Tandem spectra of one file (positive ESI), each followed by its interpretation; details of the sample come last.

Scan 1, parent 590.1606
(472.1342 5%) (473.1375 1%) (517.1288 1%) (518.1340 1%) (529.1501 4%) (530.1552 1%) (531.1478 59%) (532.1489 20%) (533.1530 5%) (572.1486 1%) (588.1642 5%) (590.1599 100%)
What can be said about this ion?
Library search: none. No formula scored well. Retention time: 5.2 min.

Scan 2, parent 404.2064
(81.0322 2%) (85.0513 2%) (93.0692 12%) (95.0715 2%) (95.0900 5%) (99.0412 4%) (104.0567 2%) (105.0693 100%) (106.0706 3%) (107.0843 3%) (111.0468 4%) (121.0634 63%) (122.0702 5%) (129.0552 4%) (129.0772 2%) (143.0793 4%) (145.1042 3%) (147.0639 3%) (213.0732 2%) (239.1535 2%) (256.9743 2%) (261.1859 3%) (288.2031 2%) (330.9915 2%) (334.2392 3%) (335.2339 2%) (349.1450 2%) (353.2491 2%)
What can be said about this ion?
Tentative composition C22H30NO6+. This scan alone may not settle the call. Confidence 0.74. Retention time: 5.3 min.
Assigned peaks: 93.0692: C7H9+ | 105.0693: C8H9+ | 121.0634: C8H9O+

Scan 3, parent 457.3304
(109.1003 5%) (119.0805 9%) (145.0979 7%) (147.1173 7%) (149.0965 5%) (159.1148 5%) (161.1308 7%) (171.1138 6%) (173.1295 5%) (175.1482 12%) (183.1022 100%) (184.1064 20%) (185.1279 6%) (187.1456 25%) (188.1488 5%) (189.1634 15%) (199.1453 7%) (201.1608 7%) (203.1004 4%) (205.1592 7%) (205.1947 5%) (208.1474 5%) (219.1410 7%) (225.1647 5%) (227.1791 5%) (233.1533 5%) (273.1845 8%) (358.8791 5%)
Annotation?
Tentative composition C29H45O4+. Retention time: 5.3 min.

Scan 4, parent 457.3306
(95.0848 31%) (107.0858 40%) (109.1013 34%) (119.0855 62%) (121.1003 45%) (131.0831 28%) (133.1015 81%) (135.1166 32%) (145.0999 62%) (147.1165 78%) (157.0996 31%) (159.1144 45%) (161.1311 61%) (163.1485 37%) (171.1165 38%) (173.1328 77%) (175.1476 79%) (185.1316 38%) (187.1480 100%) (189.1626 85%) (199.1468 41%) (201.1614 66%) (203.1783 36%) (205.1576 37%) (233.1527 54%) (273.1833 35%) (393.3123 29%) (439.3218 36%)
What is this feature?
C29H45O4+; most likely C29H44O4 as [M+H]+. No structure assigned. Confidence 0.82. Retention time: 5.4 min.
Ranked candidates for C29H44O4 [M+H]+: 0.09 30-Norhederagenin, C=C1CCC2(C(=O)O)CCC3(C)C(=CCC4C5(C)CCC(O)C(C)(CO)C5CCC43C)C2C1 | 0.04 CC1CCCC2(C(=O)O)CCC3(C)C(=CCC4C5(C)CC(O)C(=O)C(C)(C)C5CCC43C)C12 | 0.87 none of these
Assigned peaks: 95.0848: C7H11+ | 107.0858: C8H11+ | 109.1013: C8H13+ | 119.0855: C9H11+ | 121.1003: C9H13+ | 133.1015: C10H13+ | 135.1166: C10H15+ | 145.0999: C11H13+ | 147.1165: C11H15+ | 157.0996: C12H13+ | 161.1311: C12H17+ | 171.1165: C13H15+ | 175.1476: C13H19+ | 185.1316: C14H17+ | 187.1480: C14H19+ | 189.1626: C14H21+ | 199.1468: C15H19+ | 203.1783: C15H23+ | 205.1576: C14H21O+ | 233.1527: C15H21O2+ | 273.1833: C18H25O2+ | 393.3123: C28H41O+ (loss of CH2O2 + H2O)

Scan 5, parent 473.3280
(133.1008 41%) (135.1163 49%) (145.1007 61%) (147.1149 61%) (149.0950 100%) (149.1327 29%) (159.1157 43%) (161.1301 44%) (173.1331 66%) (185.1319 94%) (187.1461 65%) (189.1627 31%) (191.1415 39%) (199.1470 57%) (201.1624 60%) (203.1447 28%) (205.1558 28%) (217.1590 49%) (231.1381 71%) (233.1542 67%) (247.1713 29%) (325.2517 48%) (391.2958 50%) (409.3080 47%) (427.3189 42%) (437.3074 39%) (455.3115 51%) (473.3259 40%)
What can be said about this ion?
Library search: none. No formula scored well. Small ions: 159.1157 C12H15+, 145.1007 C11H13+, 135.1163 C10H15+, 133.1008 C10H13+. Retention time: 5.5 min.

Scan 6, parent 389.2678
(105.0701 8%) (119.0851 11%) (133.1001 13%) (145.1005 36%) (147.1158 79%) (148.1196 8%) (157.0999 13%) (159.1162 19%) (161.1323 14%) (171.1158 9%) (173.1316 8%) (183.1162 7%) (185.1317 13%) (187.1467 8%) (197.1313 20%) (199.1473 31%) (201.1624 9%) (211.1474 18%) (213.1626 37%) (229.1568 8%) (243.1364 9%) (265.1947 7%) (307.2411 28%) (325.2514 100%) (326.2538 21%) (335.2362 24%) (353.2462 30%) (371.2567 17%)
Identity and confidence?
Tentatively 3,12-Diketocholanic acid, CC(CCC(=O)O)C1CCC2C3CCC4CC(=O)CCC4(C)C3CC(=O)C12C (C24H36O4, [M+H]+). Class: Steroids and steroid derivatives. Confidence 0.69. Retention time: 5.7 min.
Ranked candidates for C24H36O4 [M+H]+: 0.69 3,12-Diketocholanic acid, CC(CCC(=O)O)C1CCC2C3CCC4CC(=O)CCC4(C)C3CC(=O)C12C | 0.03 7,12-Dioxo-5beta-cholan-24-oic acid, CC(CCC(=O)O)C1CCC2C3C(=O)CC4CCCCC4(C)C3CC(=O)C12C | 0.28 none of these
Assigned peaks: 105.0701: C8H9+ | 119.0851: C9H11+ | 133.1001: C10H13+ | 145.1005: C11H13+ | 147.1158: C11H15+ | 157.0999: C12H13+ | 159.1162: C12H15+ | 161.1323: C12H17+ | 171.1158: C13H15+ | 173.1316: C13H17+ | 183.1162: C14H15+ | 185.1317: C14H17+ | 187.1467: C14H19+ | 197.1313: C15H17+ | 199.1473: C15H19+ | 201.1624: C15H21+ | 211.1474: C16H19+ | 213.1626: C16H21+ | 229.1568: C16H21O+ | 243.1364: C16H19O2+ | 307.2411: C23H31+ (loss of CH6O4) | 325.2514: C23H33O+ (loss of CH2O2 + H2O) | 335.2362: C24H31O+ (loss of 3 H2O) | 353.2462: C24H33O2+ (loss of 2 H2O) | 371.2567: C24H35O3+ (loss of H2O)

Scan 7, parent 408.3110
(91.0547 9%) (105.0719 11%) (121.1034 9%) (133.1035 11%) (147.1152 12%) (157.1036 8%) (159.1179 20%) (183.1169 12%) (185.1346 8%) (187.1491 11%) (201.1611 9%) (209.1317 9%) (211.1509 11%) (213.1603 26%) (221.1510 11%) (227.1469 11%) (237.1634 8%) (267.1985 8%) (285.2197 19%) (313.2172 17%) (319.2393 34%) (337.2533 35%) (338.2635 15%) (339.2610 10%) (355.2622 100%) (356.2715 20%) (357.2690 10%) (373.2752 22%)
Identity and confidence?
Tentative composition C24H42NO4+. Retention time: 6.0 min.

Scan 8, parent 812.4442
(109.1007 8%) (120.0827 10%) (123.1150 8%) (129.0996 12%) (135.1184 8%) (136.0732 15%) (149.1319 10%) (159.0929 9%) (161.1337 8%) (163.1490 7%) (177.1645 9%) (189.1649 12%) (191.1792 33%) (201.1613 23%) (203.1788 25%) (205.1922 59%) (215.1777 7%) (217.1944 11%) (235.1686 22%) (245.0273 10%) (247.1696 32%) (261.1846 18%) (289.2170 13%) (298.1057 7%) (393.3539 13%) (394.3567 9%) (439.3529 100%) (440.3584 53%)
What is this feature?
Tentative composition C41H66NO15+. This scan alone may not settle the call. Retention time: 6.0 min.

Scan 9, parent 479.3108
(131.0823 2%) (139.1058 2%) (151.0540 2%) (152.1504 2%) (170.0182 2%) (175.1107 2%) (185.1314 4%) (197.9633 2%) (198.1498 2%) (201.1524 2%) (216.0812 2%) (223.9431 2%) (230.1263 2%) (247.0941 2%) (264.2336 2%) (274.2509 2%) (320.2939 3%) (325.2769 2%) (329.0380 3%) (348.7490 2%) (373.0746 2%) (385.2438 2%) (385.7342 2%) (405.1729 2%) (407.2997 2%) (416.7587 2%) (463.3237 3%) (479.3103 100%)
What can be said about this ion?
Tentative composition C29H44NaO4+. This scan alone may not settle the call. Retention time: 6.4 min.

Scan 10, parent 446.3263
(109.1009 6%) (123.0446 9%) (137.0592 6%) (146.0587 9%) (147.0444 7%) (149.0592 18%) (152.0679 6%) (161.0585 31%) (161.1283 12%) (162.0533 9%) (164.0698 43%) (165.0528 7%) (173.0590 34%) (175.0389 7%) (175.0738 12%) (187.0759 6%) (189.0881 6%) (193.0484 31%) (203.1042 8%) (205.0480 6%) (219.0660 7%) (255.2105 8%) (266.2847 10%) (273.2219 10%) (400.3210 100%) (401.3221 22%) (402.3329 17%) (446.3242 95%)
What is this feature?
Composition C27H44NO4+; not identified further. Confidence 0.97. Retention time: 6.6 min.
Assigned peaks: 109.1009: C8H13+ | 137.0592: C8H9O2+ | 146.0587: C9H8NO+ | 147.0444: C9H7O2+ | 149.0592: C9H9O2+ | 161.0585: C10H9O2+ | 162.0533: C9H8NO2+ | 164.0698: C9H10NO2+ | 173.0590: C11H9O2+ | 175.0389: C10H7O3+ | 175.0738: C11H11O2+ | 193.0484: C10H9O4+ | 205.0480: C11H9O4+ | 255.2105: C19H27+ | 446.3242: C27H44NO4+ precursor

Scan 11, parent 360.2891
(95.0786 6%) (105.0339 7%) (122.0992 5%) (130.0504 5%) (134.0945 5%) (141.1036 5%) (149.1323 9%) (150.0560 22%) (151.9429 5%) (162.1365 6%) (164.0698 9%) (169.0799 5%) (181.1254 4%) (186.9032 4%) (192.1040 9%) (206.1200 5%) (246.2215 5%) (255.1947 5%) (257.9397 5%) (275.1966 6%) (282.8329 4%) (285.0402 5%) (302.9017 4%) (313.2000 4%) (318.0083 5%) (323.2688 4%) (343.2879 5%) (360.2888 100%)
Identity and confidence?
Tentative composition C23H38NO2+. Retention time: 6.9 min.

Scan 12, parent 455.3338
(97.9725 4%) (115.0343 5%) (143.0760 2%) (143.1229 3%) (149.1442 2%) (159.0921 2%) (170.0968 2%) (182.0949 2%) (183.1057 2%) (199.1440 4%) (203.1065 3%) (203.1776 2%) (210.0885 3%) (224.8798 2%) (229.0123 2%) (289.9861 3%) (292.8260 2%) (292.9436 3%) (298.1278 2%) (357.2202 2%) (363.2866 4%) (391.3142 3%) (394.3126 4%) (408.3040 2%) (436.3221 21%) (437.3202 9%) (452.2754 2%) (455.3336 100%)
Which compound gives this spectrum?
Tentative composition C24H48NaO6+. This scan alone may not settle the call. Retention time: 7.2 min.

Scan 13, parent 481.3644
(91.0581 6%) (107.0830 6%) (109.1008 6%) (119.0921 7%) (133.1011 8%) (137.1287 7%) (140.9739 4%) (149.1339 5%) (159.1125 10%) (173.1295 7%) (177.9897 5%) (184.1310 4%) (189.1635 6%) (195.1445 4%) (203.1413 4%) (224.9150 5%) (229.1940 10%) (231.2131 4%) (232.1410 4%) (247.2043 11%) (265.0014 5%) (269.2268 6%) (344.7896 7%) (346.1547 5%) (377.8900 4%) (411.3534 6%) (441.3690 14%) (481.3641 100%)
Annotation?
Composition C30H50NaO3+; not identified further. This scan alone may not settle the call. Retention time: 7.3 min.

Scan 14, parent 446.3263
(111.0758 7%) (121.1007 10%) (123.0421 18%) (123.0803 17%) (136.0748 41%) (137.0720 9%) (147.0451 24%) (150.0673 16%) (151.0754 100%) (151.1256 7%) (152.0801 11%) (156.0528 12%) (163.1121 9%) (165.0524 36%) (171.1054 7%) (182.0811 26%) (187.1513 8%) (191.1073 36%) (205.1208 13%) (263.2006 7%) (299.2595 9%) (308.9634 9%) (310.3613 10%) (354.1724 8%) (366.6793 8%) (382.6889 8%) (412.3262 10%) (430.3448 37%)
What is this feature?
Tentative composition C27H44NO4+. Confidence 0.90. Retention time: 7.6 min.
Assigned peaks: 121.1007: C9H13+ | 123.0803: C8H11O+ | 136.0748: C8H10NO+ | 150.0673: C9H10O2+• | 151.0754: C9H11O2+ | 182.0811: C9H12NO3+ | 205.1208: C13H17O2+

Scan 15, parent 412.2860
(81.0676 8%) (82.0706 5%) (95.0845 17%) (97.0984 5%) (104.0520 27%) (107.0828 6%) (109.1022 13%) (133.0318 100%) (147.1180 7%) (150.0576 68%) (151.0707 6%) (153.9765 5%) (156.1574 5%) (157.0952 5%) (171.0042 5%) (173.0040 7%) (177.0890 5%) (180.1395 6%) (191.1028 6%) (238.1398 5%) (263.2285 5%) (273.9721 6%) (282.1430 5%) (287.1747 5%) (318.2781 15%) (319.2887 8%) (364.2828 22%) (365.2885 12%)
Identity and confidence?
Tentatively the lipid FA 18:2 amide of methionine (C23H41NO3S, [M+H]+). Confidence 0.56. Retention time: 7.6 min.
Assigned peaks: 95.0845: C7H11+ | 104.0520: C4H10NS+ | 133.0318: C5H9O2S+ | 150.0576: C5H12NO2S+ | 318.2781: C21H36NO+ (loss of C2H6O2S) | 364.2828: C22H38NO3+ (loss of CH4S)

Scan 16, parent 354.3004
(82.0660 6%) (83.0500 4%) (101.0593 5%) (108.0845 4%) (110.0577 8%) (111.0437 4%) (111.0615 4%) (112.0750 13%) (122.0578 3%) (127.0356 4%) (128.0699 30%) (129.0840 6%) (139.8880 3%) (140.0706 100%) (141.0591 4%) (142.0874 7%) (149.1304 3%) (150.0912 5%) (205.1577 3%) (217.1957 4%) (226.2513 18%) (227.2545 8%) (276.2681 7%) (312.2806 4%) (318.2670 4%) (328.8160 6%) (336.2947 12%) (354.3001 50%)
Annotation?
Tentative composition C21H40NO3+. Confidence 0.55. Retention time: 8.0 min.
Assigned peaks: 101.0593: C5H9O2+ | 112.0750: C6H10NO+ | 128.0699: C6H10NO2+ | 140.0706: C7H10NO2+ | 150.0912: C9H12NO+ | 226.2513: C15H32N+ | 276.2681: C19H34N+ (loss of C2H6O3) | 354.3001: C21H40NO3+ precursor

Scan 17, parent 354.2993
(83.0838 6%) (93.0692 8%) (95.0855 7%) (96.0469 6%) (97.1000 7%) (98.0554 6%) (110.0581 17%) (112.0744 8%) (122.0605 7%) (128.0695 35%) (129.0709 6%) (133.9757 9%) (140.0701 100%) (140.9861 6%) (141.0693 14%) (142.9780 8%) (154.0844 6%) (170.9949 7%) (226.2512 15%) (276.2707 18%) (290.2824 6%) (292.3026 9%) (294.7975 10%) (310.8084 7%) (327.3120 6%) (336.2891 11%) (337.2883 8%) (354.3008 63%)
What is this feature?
Composition C21H40NO3+; not identified further. This scan alone may not settle the call. Confidence 0.91. Retention time: 8.1 min.
Assigned peaks: 93.0692: C7H9+ | 95.0855: C7H11+ | 97.1000: C7H13+ | 112.0744: C6H10NO+ | 128.0695: C6H10NO2+ | 140.0701: C7H10NO2+ | 141.0693: C11H9+ | 226.2512: C15H32N+ | 290.2824: C20H36N+ (loss of CH2O2 + H2O) | 336.2891: C21H38NO2+ (loss of H2O) | 354.3008: C21H40NO3+ precursor

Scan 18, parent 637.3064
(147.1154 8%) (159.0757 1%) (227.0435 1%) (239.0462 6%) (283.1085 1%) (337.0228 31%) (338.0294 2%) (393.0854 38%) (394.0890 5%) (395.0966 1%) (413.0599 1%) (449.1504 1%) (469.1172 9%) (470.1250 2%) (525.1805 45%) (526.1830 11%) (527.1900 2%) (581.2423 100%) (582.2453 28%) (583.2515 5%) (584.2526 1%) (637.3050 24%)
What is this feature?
Tentative composition C33H51O8P2+. Confidence 0.58. Retention time: 8.1 min.
Ranked candidates for C33H50O8P2 [M+H]+: 0.47 CC(C)(C)c1ccc(OP2(=O)OCC3(CO2)COP(=O)(Oc2ccc(C(C)(C)C)cc2C(C)(C)C)OC3)c(C(C)(C)C)c1 | 0.53 none of these
Assigned peaks: 147.1154: C11H15+ | 239.0462: C11H12O4P+ | 337.0228: C11H15O8P2+ | 393.0854: C15H23O8P2+ | 469.1172: C21H27O8P2+ | 581.2423: C29H43O8P2+ (loss of C4H8) | 637.3050: C33H51O8P2+ precursor

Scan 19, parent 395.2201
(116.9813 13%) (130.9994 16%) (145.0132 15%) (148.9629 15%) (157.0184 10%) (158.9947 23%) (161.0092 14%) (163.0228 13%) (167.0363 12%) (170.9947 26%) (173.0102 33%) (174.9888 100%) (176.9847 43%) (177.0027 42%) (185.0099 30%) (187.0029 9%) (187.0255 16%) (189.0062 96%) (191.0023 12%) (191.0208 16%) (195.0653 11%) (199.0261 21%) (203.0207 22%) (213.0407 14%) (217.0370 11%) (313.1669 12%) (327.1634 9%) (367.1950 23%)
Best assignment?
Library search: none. No formula scored well. Small ions: 145.0132 C5H5O5+. Retention time: 8.2 min.

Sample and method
Organism: Mus musculus
Acquired on: impact
This injection: method: C18 RP-UHPLC, Bruker Maxis Impact, positive ESI; extract: methanol-water (1:1); material: caecum tissue; health: healthy
Title: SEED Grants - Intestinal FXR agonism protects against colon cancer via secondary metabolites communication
